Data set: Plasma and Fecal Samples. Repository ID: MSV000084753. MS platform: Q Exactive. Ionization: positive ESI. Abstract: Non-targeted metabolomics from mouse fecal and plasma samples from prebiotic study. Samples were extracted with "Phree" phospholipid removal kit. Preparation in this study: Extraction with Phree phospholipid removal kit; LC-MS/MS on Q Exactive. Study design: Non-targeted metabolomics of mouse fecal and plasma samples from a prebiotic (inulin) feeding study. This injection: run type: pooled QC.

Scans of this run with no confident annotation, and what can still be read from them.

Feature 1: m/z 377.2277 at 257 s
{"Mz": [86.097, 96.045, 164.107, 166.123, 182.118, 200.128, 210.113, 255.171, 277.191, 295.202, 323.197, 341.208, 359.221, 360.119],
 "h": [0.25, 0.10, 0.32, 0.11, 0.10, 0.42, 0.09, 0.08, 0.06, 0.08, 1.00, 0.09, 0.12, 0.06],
 "ann": ["C5H12N+", "C5H6NO+", "C10H14NO+", "C10H16NO+", "C10H16NO2+", "C10H18NO3+", "", "C13H23N2O3+", "C16H25N2O2+", "C16H27N2O3+", "C17H27N2O4+", "C17H29N2O5+", "", ""]}
-> Likely formula C17H32N2O7 ([M+H]+, ion C17H33N2O7+).

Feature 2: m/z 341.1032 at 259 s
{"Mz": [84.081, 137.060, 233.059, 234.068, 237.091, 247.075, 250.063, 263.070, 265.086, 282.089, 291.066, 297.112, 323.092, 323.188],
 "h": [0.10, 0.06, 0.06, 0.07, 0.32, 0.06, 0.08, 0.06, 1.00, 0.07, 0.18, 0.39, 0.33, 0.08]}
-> Neutral losses: H2O to 323.092. By mass alone: 84.081 C5H10N+. No confident formula. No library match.

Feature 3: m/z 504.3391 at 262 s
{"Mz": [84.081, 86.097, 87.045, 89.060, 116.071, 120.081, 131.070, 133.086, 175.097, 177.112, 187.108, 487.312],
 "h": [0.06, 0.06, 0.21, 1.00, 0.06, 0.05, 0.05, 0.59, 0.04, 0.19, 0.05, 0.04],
 "ann": ["", "", "C4H7O2+", "C4H9O2+", "", "", "C6H11O3+", "C6H13O3+", "C8H15O4+", "C8H17O4+", "", "C22H47O11+"]}
-> [M+NH4]+ of C22H46O11; a weak lead is OCCOCCOCCOCCOCCCCOCCOCCOCCOCCOCCO or something close to it.
Possible structures for C22H46O11 [M+NH4]+ (probability): CC(O)COC(C)COCCOCCOCCOCCOCCOCCOCCOCCO (in silico): 0.12; OCCOCCOCCOCCOCCCCOCCOCCOCCOCCOCCO: 0.04; CC(CO)OCC(C)OCCOCCOCCOCCOCCOCCOCCOCCO (in silico): 0.03; none of these: 0.81

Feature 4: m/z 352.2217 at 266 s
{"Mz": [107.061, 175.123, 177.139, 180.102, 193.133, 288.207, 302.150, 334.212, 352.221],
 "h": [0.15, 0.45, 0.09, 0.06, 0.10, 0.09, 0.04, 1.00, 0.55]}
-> Neutral losses: H2O to 334.212. Formula candidates: C18H30N3O4+, score 0.78. If right, neutral C18H29N3O4, [M+H]+. Assuming C18H30N3O4+: peaks explained: 334.212 C18H28N3O3+, 288.207 C17H26N3O+, 193.133 C11H17N2O+, 180.102 C10H14NO2+, 177.139 C11H17N2+, 175.123 C11H15N2+, 107.061 C6H7N2+. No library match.

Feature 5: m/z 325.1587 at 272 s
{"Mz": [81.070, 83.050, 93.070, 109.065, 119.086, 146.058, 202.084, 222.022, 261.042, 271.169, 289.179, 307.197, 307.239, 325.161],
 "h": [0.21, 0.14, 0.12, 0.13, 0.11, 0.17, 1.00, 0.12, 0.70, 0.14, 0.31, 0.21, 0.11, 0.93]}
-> By mass alone: 119.086 C9H11+, 109.065 C7H9O+, 93.070 C7H9+, 83.050 C5H7O+, 81.070 C6H9+. No confident formula. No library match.

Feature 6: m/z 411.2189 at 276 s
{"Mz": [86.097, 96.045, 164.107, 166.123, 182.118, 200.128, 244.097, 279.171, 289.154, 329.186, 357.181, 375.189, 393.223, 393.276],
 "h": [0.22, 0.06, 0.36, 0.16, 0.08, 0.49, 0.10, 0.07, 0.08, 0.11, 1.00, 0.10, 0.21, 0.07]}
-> By mass alone: 96.045 C5H6NO+, 86.097 C5H12N+. No confident formula. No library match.

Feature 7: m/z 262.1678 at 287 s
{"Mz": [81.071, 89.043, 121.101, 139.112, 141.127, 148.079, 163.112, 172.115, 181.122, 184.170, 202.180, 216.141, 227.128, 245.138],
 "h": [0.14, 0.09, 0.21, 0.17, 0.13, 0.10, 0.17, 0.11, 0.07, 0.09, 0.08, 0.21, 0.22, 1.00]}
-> By mass alone: 141.127 C9H17O+, 139.112 C9H15O+, 81.071 C6H9+. No confident formula. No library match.

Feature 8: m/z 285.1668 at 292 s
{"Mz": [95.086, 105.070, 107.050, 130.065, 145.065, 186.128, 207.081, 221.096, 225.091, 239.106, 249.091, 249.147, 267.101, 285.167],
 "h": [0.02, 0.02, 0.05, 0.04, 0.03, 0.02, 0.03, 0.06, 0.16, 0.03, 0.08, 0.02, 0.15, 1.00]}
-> Neutral losses: 2 H2O to 249.147. By mass alone: 130.065 C9H8N+, 105.070 C8H9+, 95.086 C7H11+. No confident formula. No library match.
